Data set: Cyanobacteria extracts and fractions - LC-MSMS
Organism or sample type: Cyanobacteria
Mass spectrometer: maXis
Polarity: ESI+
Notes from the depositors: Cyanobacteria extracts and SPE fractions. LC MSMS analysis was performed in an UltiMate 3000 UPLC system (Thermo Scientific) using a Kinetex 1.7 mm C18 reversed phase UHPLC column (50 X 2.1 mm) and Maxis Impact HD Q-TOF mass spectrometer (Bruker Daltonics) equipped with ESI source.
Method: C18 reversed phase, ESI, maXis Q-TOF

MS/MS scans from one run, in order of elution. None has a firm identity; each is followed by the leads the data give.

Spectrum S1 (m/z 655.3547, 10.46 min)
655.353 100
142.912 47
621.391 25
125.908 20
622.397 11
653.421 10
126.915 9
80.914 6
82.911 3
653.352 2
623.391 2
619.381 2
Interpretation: Best ion formula, uncertain: C34H58Cl2NaO6+. A better scan would help confirm this. Some main peaks are unassigned, so the spectrum may be mixed.

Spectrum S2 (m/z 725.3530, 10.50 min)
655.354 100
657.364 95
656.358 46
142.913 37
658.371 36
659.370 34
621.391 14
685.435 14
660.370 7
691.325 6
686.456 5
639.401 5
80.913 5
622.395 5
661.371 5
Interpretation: No formula scored well. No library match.

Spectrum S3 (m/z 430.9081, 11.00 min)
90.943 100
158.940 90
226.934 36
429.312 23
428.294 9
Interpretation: Reads as inorganic or metal-containing ion. Estimated probability 0.80.

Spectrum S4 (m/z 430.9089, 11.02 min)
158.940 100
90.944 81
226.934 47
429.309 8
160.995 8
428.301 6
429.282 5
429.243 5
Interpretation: Reads as inorganic or metal-containing ion. Estimated probability 0.80.

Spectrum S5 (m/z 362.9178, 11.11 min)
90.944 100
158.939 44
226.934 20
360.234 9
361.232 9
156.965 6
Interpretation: Reads as inorganic or metal-containing ion. Estimated probability 0.80.

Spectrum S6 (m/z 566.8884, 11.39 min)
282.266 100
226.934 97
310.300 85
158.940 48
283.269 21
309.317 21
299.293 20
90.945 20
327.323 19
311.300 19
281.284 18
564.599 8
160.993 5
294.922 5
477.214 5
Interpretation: Reads as inorganic or metal-containing ion. A better scan would help confirm this. Estimated probability 0.67.

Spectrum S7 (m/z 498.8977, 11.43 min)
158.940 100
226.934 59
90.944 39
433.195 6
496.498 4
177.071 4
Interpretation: Reads as inorganic or metal-containing ion. Estimated probability 0.80.

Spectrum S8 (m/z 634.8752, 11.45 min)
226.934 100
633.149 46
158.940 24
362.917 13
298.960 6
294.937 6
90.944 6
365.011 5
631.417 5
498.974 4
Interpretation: Reads as inorganic or metal-containing ion. Estimated probability 0.80.

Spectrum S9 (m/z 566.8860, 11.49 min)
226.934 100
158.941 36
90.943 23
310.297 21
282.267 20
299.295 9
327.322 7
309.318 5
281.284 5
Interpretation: Reads as inorganic or metal-containing ion. A better scan would help confirm this. Estimated probability 0.78.

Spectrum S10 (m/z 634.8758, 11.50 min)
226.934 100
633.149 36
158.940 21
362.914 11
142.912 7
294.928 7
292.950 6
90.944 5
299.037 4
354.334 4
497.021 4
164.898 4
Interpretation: Reads as inorganic or metal-containing ion. Estimated probability 0.80.

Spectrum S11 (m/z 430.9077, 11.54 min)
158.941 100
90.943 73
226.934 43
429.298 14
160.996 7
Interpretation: Reads as inorganic or metal-containing ion. Estimated probability 0.80.

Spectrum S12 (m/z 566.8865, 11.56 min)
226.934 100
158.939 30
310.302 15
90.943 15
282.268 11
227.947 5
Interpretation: Reads as inorganic or metal-containing ion. Estimated probability 0.80.

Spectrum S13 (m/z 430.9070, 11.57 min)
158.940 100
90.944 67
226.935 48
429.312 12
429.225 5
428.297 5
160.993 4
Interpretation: Reads as inorganic or metal-containing ion. Estimated probability 0.80.

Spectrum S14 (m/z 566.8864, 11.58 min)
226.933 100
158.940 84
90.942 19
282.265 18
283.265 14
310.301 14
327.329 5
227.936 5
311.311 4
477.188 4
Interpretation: Reads as inorganic or metal-containing ion. Estimated probability 0.80.

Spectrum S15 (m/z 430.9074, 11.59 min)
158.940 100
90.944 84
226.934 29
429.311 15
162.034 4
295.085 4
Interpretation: Reads as inorganic or metal-containing ion. Estimated probability 0.80.

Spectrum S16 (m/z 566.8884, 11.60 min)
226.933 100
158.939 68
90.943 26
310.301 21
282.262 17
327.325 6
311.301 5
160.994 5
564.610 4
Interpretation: Reads as inorganic or metal-containing ion. Estimated probability 0.80.

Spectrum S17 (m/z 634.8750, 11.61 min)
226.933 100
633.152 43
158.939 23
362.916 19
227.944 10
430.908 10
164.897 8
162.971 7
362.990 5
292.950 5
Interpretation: Reads as inorganic or metal-containing ion. Estimated probability 0.80.

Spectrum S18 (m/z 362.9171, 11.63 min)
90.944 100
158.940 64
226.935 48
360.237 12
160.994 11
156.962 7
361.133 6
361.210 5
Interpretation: Reads as inorganic or metal-containing ion. Estimated probability 0.80.

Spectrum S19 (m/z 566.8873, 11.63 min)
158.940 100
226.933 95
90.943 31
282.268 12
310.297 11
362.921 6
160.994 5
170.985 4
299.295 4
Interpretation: Reads as inorganic or metal-containing ion. Estimated probability 0.80.

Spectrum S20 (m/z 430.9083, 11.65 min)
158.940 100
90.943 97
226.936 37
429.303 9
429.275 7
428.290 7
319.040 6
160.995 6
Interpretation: Reads as inorganic or metal-containing ion. Estimated probability 0.80.

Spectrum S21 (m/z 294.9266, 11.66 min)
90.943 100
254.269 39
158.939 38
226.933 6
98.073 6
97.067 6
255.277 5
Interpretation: Reads as inorganic or metal-containing ion. Estimated probability 0.80.

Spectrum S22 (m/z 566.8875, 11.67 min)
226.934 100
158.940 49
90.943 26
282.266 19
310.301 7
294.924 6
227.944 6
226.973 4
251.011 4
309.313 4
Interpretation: Reads as inorganic or metal-containing ion. Estimated probability 0.80.

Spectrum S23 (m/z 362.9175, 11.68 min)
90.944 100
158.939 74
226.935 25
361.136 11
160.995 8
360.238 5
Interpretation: Reads as inorganic or metal-containing ion. Estimated probability 0.80.

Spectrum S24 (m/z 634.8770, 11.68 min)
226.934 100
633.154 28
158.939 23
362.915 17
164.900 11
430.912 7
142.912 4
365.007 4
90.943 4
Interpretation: Reads as inorganic or metal-containing ion. Estimated probability 0.80.

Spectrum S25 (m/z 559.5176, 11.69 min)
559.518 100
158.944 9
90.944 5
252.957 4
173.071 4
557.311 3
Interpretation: Reads as inorganic or metal-containing ion. A better scan would help confirm this. Estimated probability 0.74.
